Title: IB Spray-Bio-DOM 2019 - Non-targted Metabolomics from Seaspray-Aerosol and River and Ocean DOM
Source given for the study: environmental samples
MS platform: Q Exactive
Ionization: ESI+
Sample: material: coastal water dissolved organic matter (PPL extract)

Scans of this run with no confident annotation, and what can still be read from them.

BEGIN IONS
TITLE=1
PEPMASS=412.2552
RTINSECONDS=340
377.218 12 C18H33O8+ loss of H2O + NH3
333.192 3
331.213 2
303.181 10 C15H27O6+ loss of C3H11NO3
289.165 28
271.155 3
259.155 2
245.139 100
227.128 5
215.128 14 C11H19O4+ loss of C7H19NO5
201.112 98 C10H17O4+
199.133 16 C11H19O3+
189.112 4
183.102 7 C10H15O3+
173.118 7 C9H17O3+
157.086 2
155.107 4 C9H15O2+
151.097 6 C6H15O4+
133.086 5
125.096 4
113.096 2
111.081 4 C7H11O+
109.101 5 C8H13+
99.044 4
97.101 3
95.086 2
89.060 13 C4H9O2+
83.086 7 C6H11+
END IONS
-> Likely formula C18H34O9 ([M+NH4]+, ion C18H38NO9+). Estimated probability 0.88.
Ranked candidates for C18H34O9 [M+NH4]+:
- O=C(O)CCCCCCC(=O)OCCOCCOCCOCCOCCO (in silico), p=20%
- not listed, p=80%

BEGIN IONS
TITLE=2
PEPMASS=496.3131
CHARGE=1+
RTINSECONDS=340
496.313 16 C23H46NO10+ precursor
478.303 2
347.207 3
303.181 7 C15H27O6+ loss of C8H19NO4
259.155 9 C13H23O5+
215.128 21 C11H19O4+
214.144 100 C11H20NO3+
197.118 5 C11H17O3+
177.112 2
170.118 32 C9H16NO2+
153.091 5 C9H13O2+
152.107 3
142.123 4 C8H16NO+
135.081 8 C9H11O+
133.086 11
125.096 10 C8H13O+
124.112 4
107.086 9 C8H11+
99.044 3
97.101 7 C7H13+
89.060 19 C4H9O2+
88.076 5 C4H10NO+
87.044 2
83.086 3
79.055 3
END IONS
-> Likely formula C23H45NO10 ([M+H]+, ion C23H46NO10+). Estimated probability 0.81.
Ranked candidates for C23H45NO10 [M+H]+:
- NC(=O)CCCCCCCC(=O)OCCOCCOCCOCCOCCOCCOCCO (in silico), p=13%
- not listed, p=87%

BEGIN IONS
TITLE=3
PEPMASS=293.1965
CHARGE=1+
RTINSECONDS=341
275.186 49 C14H27O5+ loss of H2O
231.160 4 C12H23O4+ loss of C2H6O2
187.133 18 C10H19O3+ loss of C4H10O3
169.123 100
151.097 7 C6H15O4+ loss of C8H14O2
143.107 11 C8H15O2+ loss of C6H14O4
133.086 12
125.096 79 C8H13O+ loss of C6H16O5
107.086 14 C8H11+ loss of C6H18O6
99.044 13 C5H7O2+ loss of C9H22O4
97.101 52 C7H13+ loss of C7H16O6
89.060 28 C4H9O2+
83.086 12 C6H11+
83.049 2
81.070 10 C6H9+
79.055 8 C6H7+
END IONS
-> Likely formula C14H28O6 ([M+H]+, ion C14H29O6+). Class: Fatty Acyls. Estimated probability 0.99.

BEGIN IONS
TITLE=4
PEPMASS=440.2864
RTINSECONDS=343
440.289 12 C20H42NO9+ precursor
405.148 3
395.230 5
377.218 33 C18H33O8+ loss of C2H9NO
359.151 3
333.192 4
289.165 11
273.135 3
255.122 4
245.139 17
239.149 4 C10H23O6+
211.133 3
201.113 100 C10H17O4+
200.137 3
199.133 2
185.117 2
183.102 5 C10H15O3+
177.113 3
167.107 4 C10H15O2+
149.097 3
133.086 12
111.081 3
107.086 4
99.044 5 C5H7O2+
95.086 2
89.060 24 C4H9O2+
87.044 6 C4H7O2+
83.086 3
END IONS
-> Best ion formula, uncertain: C20H42NO9+. Estimated probability 0.72.
Ranked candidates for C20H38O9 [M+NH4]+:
- CCOCCOCCOCCOCCOCCOC(=O)CCCCCCC(=O)O (in silico), p=12%
- CCOCCOCCOC(=O)CCCCCCC(=O)OCCOCCOCCO (in silico), p=5%
- not listed, p=83%

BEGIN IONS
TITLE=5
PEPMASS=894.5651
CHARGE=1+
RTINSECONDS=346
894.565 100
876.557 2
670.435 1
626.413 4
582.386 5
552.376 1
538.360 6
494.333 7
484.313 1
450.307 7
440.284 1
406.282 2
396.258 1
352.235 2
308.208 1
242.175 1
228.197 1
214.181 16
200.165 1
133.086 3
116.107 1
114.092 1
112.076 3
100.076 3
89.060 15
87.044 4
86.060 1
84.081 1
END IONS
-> Fragments with one fitting formula: 114.092 C6H12NO+, 112.076 C6H10NO+, 100.076 C5H10NO+, 89.060 C4H9O2+, 87.044 C4H7O2+, 86.060 C4H8NO+, 84.081 C5H10N+. Commonly read as 89.060 (polyethylene glycol unit), though other structures fit.

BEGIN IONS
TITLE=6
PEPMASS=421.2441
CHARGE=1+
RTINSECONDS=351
421.241 3 C20H37O9+ precursor
333.192 6 C16H29O7+ loss of C4H8O2
289.165 22 C14H25O6+ loss of C6H12O3
245.139 42 C12H21O5+ loss of C8H16O4
227.128 4
201.112 100 C10H17O4+
183.102 28 C10H15O3+
175.097 5 C8H15O4+
165.091 4
157.086 5 C8H13O3+
139.076 4 C8H11O2+
137.096 2
133.086 4
121.065 4
111.081 10 C7H11O+
99.044 20 C5H7O2+
95.086 7 C7H11+
93.070 5 C7H9+
89.060 13 C4H9O2+
83.086 19 C6H11+
END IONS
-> Likely formula C20H36O9 ([M+H]+, ion C20H37O9+). Estimated probability 0.81.
Ranked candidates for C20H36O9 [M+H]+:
- O=C1CCCCCCC(=O)OCCOCCOCCOCCOCCOCCO1 (in silico), p=13%
- not listed, p=87%

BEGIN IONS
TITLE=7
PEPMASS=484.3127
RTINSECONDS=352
484.314 13 C22H46NO10+ precursor
439.255 4 C20H39O10+ loss of C2H7N
421.244 28 C20H37O9+ loss of C2H9NO
377.218 4
333.191 10
289.165 17
283.175 2
255.123 2
245.139 19 C12H21O5+
201.113 100 C10H17O4+
183.102 4 C10H15O3+
177.113 2
133.086 9
111.081 3
99.044 3
89.060 13 C4H9O2+
87.044 3
83.086 4
END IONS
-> Best ion formula, uncertain: C22H46NO10+. Estimated probability 0.65.

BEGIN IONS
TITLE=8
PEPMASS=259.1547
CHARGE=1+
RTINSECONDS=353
259.155 100 C13H23O5+ precursor
244.121 8
243.113 2
242.118 4
215.128 94 C11H19O4+ loss of C2H4O
214.123 6
197.118 9 C11H17O3+ loss of C2H6O2
189.113 4
153.091 2
135.081 4 C9H11O+ loss of C4H12O4
125.096 21 C8H13O+ loss of C5H10O4
109.101 4 C8H13+ loss of C5H10O5
107.086 9 C8H11+ loss of C5H12O5
99.044 7 C5H7O2+ loss of C8H16O3
97.101 22 C7H13+ loss of C6H10O5
93.069 3
83.085 6 C6H11+ loss of C7H12O5
81.069 4 C6H9+ loss of C7H14O5
79.054 6 C6H7+ loss of C7H16O5
END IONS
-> [M+H]+ of C13H22O5; a weak lead is 1,4,7-trioxacyclohexadecane-8,16-dione, O=C1CCCCCCCC(=O)OCCOCCO1 or something close to it. Estimated probability 0.51.
Ranked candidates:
- 1,4,7-trioxacyclohexadecane-8,16-dione, O=C1CCCCCCCC(=O)OCCOCCO1 as [M+H]+, p=38%
- 9-[2-(2-hydroxyethoxy)ethoxy]-9-oxononanoic acid, O=C(O)CCCCCCCC(=O)OCCOCCO as [M+H-H2O]+, p=5%
- bis(2-hydroxyethyl) nonanedioate, O=C(CCCCCCCC(=O)OCCO)OCCO as [M+H-H2O]+, p=4%
- not listed, p=53%

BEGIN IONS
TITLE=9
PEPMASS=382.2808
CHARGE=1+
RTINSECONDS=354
382.280 19 C18H40NO7+ precursor
365.160 4
347.148 7
337.223 25 C16H33O7+ loss of C2H7N
319.212 100 C16H31O6+ loss of C2H9NO
275.186 5
231.160 28
197.117 4
195.123 4
187.133 21 C10H19O3+ loss of C8H21NO4
187.097 11 C9H15O4+ loss of C9H25NO3
179.107 3
177.113 4
173.081 5 C8H13O4+
169.123 78 C10H17O2+
155.071 10 C8H11O3+
143.107 11 C8H15O2+
133.101 5
133.086 12
125.096 37 C8H13O+
117.055 4 C5H9O3+
107.086 7 C8H11+
100.052 25
99.044 6 C5H7O2+
97.101 15 C7H13+
89.060 30 C4H9O2+
83.086 4
81.070 4
END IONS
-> Likely formula C18H36O7 ([M+NH4]+, ion C18H40NO7+). Estimated probability 0.87.

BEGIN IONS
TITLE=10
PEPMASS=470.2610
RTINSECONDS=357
435.222 8
377.218 4
347.171 2
333.192 4 C16H29O7+ loss of C5H7N5
303.181 5 C15H27O6+ loss of C6H9N5O
303.144 2
289.165 12 C14H25O6+ loss of C7H11N5O
259.118 3
245.139 20 C12H21O5+
227.128 3
215.128 14 C11H19O4+
201.112 100 C10H17O4+
189.112 2
187.133 3
183.102 6 C10H15O3+
175.097 3
163.097 3
133.086 3
125.096 2
111.081 3
103.039 7 C4H7O3+
99.044 2
89.060 8 C4H9O2+
87.044 4
83.086 5 C6H11+
END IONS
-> Best ion formula, uncertain: C21H36N5O7+. This spectrum alone may not be enough to confirm it. Estimated probability 0.60.

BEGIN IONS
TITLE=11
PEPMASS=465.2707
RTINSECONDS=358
333.191 6 C16H29O7+ loss of C6H12O3
289.165 22 C14H25O6+ loss of C8H16O4
271.155 7 C14H23O5+ loss of C8H18O5
259.155 3
254.139 4
245.139 40 C12H21O5+
227.128 6 C12H19O4+
215.128 29 C11H19O4+
201.112 100 C10H17O4+
189.112 3
183.102 27 C10H15O3+
175.097 5 C8H15O4+
165.091 4
157.086 5 C8H13O3+
139.076 4 C8H11O2+
137.096 3
133.086 10
125.096 5 C8H13O+
121.065 4 C8H9O+
111.081 10 C7H11O+
99.044 21 C5H7O2+
97.101 4 C7H13+
95.086 7 C7H11+
93.070 6 C7H9+
89.060 25 C4H9O2+
87.044 3
83.086 21 C6H11+
79.055 3
END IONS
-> Likely formula C22H40O10 ([M+H]+, ion C22H41O10+). Estimated probability 0.86.
Ranked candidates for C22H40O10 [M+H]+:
- O=C1CCCCCCC(=O)OCCOCCOCCOCCOCCOCCOCCO1 (in silico), p=10%
- not listed, p=90%

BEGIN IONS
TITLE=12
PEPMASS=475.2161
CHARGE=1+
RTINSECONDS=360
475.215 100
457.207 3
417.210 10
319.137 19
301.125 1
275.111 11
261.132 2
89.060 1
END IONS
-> Losses from the precursor: H2O to 457.207. Ranked ion formulas (unconfirmed): C20H36NaO11+, score 0.63; C26H35O6S+, score 0.33. If right, neutral C20H36O11, [M+Na]+. Under C20H36NaO11+: fragments: 457.207 C20H34NaO10+, 417.210 C18H34NaO9+, 319.137 C12H24NaO8+, 275.111 C10H20NaO7+, 261.132 C10H22NaO6+, 89.060 C4H9O2+.

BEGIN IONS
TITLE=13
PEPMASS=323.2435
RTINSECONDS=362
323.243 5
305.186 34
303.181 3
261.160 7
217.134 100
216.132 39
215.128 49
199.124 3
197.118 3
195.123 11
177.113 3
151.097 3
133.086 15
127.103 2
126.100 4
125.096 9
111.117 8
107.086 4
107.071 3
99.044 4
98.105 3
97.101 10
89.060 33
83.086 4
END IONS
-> Fragments with one fitting formula: 111.117 C8H15+, 97.101 C7H13+, 89.060 C4H9O2+. Commonly read as 89.060 (polyethylene glycol unit), though other structures fit.

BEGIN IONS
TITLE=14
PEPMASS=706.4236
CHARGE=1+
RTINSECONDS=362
671.386 3
407.229 2
363.202 3
319.176 12 C15H27O7+
275.150 23 C13H23O6+
245.139 2
231.123 26 C11H19O5+
213.113 3
201.112 10 C10H17O4+
187.097 100 C9H15O4+
177.113 9
169.086 30 C9H13O3+
143.071 10 C7H11O3+
141.091 4 C8H13O2+
133.086 30
131.071 2
125.060 10 C7H9O2+
97.065 3
89.060 50 C4H9O2+
87.044 7 C4H7O2+
79.055 2
END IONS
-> Likely formula C31H60O16 ([M+NH4]+, ion C31H64NO16+). Estimated probability 0.89.
Ranked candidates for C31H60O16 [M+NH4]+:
- O=C(O)CCCCCC(=O)OCCOCCOCCOCCOCCOCCOCCOCCOCCOCCOCCOCCO (in silico), p=12%
- O=C(CCCCCC(=O)OCCOCCOCCOCCOCCOCCO)OCCOCCOCCOCCOCCOCCO (in silico), p=4%
- not listed, p=84%

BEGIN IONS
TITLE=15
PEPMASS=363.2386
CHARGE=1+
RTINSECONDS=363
363.236 3 C18H35O7+ precursor
275.186 3
231.160 7 C12H23O4+ loss of C6H12O3
187.133 15 C10H19O3+ loss of C8H16O4
169.123 100 C10H17O2+ loss of C8H18O5
143.107 4 C8H15O2+
133.086 6
125.096 34 C8H13O+
107.086 10 C8H11+
101.060 2
99.044 15 C5H7O2+
97.101 26 C7H13+
89.060 19 C4H9O2+
87.044 2
83.086 6 C6H11+
83.050 2
81.070 10 C6H9+
79.055 7 C6H7+
END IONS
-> Likely formula C18H34O7 ([M+H]+, ion C18H35O7+). Estimated probability 0.85.
Ranked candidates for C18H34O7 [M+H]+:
- O=C1CCCCCCCOCCOCCOCCOCCOCCO1 (in silico), p=12%
- not listed, p=88%

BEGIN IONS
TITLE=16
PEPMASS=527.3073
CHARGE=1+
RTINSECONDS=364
333.191 3
289.165 15 C14H25O6+
271.154 3
245.139 23 C12H21O5+
227.128 4
215.128 12 C11H19O4+
201.112 100 C10H17O4+
199.133 2
183.102 9 C10H15O3+
175.097 2
157.086 3
133.086 8
125.096 3
111.081 6 C7H11O+
99.044 6 C5H7O2+
95.086 2
89.060 17 C4H9O2+ from *CCOCCO
83.086 11 C6H11+
END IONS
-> Likely O=C(CCCCCCC(=O)OCCOCCOCCOCCO)OCCOCCOCCOCCO (C24H46O12, [M+H]+). Estimated probability 0.74.
Ranked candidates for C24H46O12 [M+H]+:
- O=C(CCCCCCC(=O)OCCOCCOCCOCCO)OCCOCCOCCOCCO, p=74%
- not listed, p=26%

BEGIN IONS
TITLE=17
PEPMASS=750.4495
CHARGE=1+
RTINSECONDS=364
363.202 3
319.176 7 C15H27O7+
275.149 16 C13H23O6+
231.123 21 C11H19O5+
213.113 3
187.097 100 C9H15O4+
177.112 6
169.086 25 C9H13O3+
143.070 9 C7H11O3+
141.091 3
133.086 25
125.060 10 C7H9O2+
97.065 3
89.060 43 C4H9O2+
87.044 7 C4H7O2+
END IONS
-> Likely formula C33H64O17 ([M+NH4]+, ion C33H68NO17+). Estimated probability 0.88.
Ranked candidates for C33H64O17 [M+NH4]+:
- O=C(O)CCCCCC(=O)OCCOCCOCCOCCOCCOCCOCCOCCOCCOCCOCCOCCOCCO (in silico), p=11%
- CC(OCCOCCOCCOCCOCCOCCOCCOCCOCCOCCOCCOCCOCCOCCO)=C(C)C(=O)O, p=4%
- not listed, p=85%

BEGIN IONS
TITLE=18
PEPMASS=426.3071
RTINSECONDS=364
391.179 13
381.248 10 C18H37O8+ loss of C2H7N
373.165 11
363.239 50 C18H35O7+ loss of C2H9NO
345.172 8
275.187 15
231.159 13 C12H23O4+ loss of C8H21NO4
217.106 10
215.127 16 C11H19O4+
201.113 14 C10H17O4+
187.133 24 C10H19O3+
177.113 8
173.081 21 C8H13O4+
169.123 76 C10H17O2+
155.071 38 C8H11O3+
143.107 8 C8H15O2+
133.086 48
127.076 9 C7H11O2+
125.096 30 C8H13O+
111.044 9 C6H7O2+
107.086 9 C8H11+
100.052 89
99.044 9 C5H7O2+
97.101 11 C7H13+
89.060 100 C4H9O2+
87.044 12 C4H7O2+
83.049 8 C5H7O+
78.039 8
END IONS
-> Likely formula C20H40O8 ([M+NH4]+, ion C20H44NO8+). Estimated probability 0.87.

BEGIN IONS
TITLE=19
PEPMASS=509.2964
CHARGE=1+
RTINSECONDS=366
333.192 6 C16H29O7+ loss of C8H16O4
289.165 26 C14H25O6+
271.155 3
254.140 5
245.139 41 C12H21O5+
227.128 6 C12H19O4+
215.128 4 C11H19O4+
201.113 100 C10H17O4+
183.102 24 C10H15O3+
175.097 5 C8H15O4+
165.091 3
157.086 5 C8H13O3+
139.076 5 C8H11O2+
137.096 3
133.086 12
121.065 4
111.081 10 C7H11O+
99.044 17 C5H7O2+
95.086 6 C7H11+
93.070 5 C7H9+
89.060 29 C4H9O2+
87.044 3
83.086 16 C6H11+
END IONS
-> Likely formula C24H44O11 ([M+H]+, ion C24H45O11+). Estimated probability 0.72.
